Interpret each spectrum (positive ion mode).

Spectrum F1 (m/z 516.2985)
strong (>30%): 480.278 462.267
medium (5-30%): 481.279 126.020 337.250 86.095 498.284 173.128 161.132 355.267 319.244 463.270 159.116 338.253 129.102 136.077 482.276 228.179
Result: Likely formula C26H45NO7S ([M+H]+, ion C26H46NO7S+). This scan alone may not settle the call. (p = 0.73). Elutes at 238 s.
Candidates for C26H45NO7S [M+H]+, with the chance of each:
- taurohyocholic acid, CC(CCC(=O)NCCS(=O)(=O)O)C1CCC2C3C(O)C(O)C4CC(O)CCC4(C)C3CCC12C: 0.13
- CC(CCC(=O)NCCS(=O)(=O)O)C1CCC2(O)C3C(O)CC4CC(O)CCC4(C)C3CCC12C: 0.08
- CC(CCC(=O)NCCS(=O)(=O)O)C1CCC2C3(O)CCC4CC(O)CCC4(C)C3CC(O)C12C: 0.08
- none of these: 0.71
Fragment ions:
- 498.284 C26H44NO6S+ (H2O lost)
- 480.278 C26H42NO5S+ (2 H2O lost)
- 462.267 C26H40NO4S+ (3 H2O lost)
- 355.267 C21H39O2S+
- 338.253 C16H36NO6+
- 337.250 C24H33O+
- 228.179 C13H26NS+
- 161.132 C12H17+
- 159.116 C12H15+
- 126.020 C2H8NO3S+
- 86.095 C5H12N+

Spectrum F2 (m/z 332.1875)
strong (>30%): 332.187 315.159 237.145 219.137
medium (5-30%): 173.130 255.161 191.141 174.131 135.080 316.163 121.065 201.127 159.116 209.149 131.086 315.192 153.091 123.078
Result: Tentative composition C16H30NO4S+. This scan alone may not settle the call. (p = 0.83). Elutes at 237 s.
Fragment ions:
- 332.187 C16H30NO4S+ precursor
- 315.159 C16H27O4S+ (NH3 lost)
- 237.145 C14H21O3+ (C2H9NOS lost)
- 219.137 C14H19O2+
- 201.127 C14H17O+
- 191.141 C13H19O+
- 174.131 C9H20NS+
- 173.130 C13H17+
- 159.116 C12H15+
- 153.091 C9H13O2+
- 135.080 C9H11O+
- 131.086 C10H11+
- 123.078 C8H11O+
- 121.065 C8H9O+

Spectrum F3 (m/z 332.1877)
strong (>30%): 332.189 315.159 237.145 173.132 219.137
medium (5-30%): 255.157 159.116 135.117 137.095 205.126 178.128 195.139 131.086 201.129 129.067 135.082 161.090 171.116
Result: Tentative composition C16H30NO4S+. This scan alone may not settle the call. (p = 0.86). Elutes at 239 s.
Fragment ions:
- 332.189 C16H30NO4S+ precursor
- 315.159 C16H27O4S+ (NH3 lost)
- 255.157 C14H23O4+ (C2H7NS lost)
- 237.145 C14H21O3+ (C2H9NOS lost)
- 219.137 C14H19O2+
- 205.126 C10H21O2S+
- 201.129 C11H21OS+
- 173.132 C13H17+
- 171.116 C13H15+
- 159.116 C12H15+
- 137.095 C9H13O+
- 135.117 C10H15+
- 135.082 C6H15OS+
- 131.086 C10H11+

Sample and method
Organism: Mus musculus
Acquired on: maXis
Preparation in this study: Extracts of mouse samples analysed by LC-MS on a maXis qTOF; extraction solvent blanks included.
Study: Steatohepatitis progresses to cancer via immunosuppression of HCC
Tags: HCC, NAFLD, NASH
Accession: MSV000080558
